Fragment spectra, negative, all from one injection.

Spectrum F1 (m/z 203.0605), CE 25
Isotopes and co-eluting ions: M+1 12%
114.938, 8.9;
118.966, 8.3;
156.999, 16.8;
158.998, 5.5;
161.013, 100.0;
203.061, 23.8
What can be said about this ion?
Precursor loses C3H6 to 161.013. Ranked ion formulas (unconfirmed): C8H12ClN2O2- (51% of fragment height). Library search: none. Retention time: 1.3 min.

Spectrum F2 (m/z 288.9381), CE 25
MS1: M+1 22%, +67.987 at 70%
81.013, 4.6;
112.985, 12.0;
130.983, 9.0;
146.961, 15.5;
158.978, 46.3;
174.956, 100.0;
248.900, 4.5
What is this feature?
Reads as inorganic or metal-containing ion. (p = 0.80). Retention time: 1.3 min.

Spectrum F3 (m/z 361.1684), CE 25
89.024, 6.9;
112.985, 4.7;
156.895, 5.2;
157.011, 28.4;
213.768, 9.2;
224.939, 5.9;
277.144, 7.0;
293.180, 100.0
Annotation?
C15H30NaO6S-; most likely C14H30O4S as [M-H+HCOONa]-. No structure assigned. Another ion of the same compound would help confirm this. (p = 0.76) The spectrum may be mixed. Retention time: 1.3 min.

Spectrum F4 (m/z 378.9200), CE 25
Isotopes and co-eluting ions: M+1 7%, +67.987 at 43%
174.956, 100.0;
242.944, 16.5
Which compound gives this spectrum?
Reads as inorganic or metal-containing ion. (p = 0.80). Retention time: 1.3 min.

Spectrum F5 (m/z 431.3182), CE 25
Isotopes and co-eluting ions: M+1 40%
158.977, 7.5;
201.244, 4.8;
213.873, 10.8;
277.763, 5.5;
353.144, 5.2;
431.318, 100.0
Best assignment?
Ion formula probably C27H43O4-. Retention time: 1.3 min.

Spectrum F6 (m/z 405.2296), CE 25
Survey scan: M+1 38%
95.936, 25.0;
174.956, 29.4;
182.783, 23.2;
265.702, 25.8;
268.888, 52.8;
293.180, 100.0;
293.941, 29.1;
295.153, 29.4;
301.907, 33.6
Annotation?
Ion formula probably C23H33O6-. Some main peaks are unassigned, so the spectrum may be mixed. Retention time: 1.3 min.

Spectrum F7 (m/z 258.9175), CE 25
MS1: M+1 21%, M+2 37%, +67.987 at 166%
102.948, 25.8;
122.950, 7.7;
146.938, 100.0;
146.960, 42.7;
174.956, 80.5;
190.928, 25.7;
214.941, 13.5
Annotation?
Reads as inorganic or metal-containing ion. (p = 0.80). Retention time: 1.3 min.

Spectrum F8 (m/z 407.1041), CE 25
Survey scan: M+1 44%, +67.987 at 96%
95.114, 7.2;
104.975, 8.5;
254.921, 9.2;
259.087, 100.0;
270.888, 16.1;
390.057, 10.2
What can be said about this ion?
No formula scored well. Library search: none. Retention time: 1.3 min.

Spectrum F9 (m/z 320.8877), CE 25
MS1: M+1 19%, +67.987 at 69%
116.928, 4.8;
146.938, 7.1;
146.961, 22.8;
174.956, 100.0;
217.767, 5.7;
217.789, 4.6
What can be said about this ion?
Reads as inorganic or metal-containing ion. (p = 0.80). Retention time: 1.4 min.

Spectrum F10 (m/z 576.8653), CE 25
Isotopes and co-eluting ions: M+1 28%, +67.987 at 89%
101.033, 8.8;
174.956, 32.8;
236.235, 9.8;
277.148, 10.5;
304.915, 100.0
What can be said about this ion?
Reads as inorganic or metal-containing ion. (p = 0.65). Retention time: 1.4 min.

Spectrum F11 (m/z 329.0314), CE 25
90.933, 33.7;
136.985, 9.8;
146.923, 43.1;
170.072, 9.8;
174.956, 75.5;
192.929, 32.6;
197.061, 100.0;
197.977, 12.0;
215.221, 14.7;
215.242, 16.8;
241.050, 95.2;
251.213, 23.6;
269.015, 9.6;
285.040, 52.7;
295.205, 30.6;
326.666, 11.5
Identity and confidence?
Precursor loses CO2 to 285.040. C16H9O8-; most likely C16H10O8 as [M-H]-. No structure assigned. Some main peaks are unassigned, so the spectrum may be mixed. Retention time: 1.4 min.

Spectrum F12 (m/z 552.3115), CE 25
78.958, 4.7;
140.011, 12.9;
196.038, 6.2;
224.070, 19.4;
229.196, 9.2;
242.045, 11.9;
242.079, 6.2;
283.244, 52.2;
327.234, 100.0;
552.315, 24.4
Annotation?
Assigned ions: 327.234 C22H31O2-, 283.244 C21H31-, 224.070 C7H15NO5P-. A weak lead: LPE 24:6, C29H48NO7P, [M-H]-. (p = 0.64) The spectrum may be mixed. Retention time: 1.5 min.

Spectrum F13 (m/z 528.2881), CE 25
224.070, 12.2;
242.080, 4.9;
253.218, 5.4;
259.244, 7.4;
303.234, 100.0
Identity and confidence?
Ion formula probably C24H48ClNO7P-. Another ion of the same compound would help confirm this. (p = 0.62) The spectrum may be mixed. Retention time: 1.5 min.

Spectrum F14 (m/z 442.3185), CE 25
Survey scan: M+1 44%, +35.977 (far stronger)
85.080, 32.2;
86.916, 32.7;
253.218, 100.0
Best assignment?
Ion formula probably C24H44NO6-. Class: Fatty Acyls. (p = 0.68). Retention time: 1.5 min.

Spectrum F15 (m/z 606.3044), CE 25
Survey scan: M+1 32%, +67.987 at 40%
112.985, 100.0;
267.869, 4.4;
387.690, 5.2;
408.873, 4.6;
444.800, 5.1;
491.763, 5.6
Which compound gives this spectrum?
A weak lead: LPE 19:1, C24H48NO7P, [M+CF3COO]-. Another ion of the same compound would help confirm this. (p = 0.54). Retention time: 1.5 min.

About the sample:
Organism or sample type: Homo sapiens
Instrument: ABI Sciex 6600 TripleTOF
Sample: genotype: wild type; strain: PLC/PRF/5 (PLC) hepatocellular carcinoma cell line; material: Cultured cells; chromatography: HILIC; ACQUITY UPLC BEH Amide (100 x 2.1mm,1.7um)
Data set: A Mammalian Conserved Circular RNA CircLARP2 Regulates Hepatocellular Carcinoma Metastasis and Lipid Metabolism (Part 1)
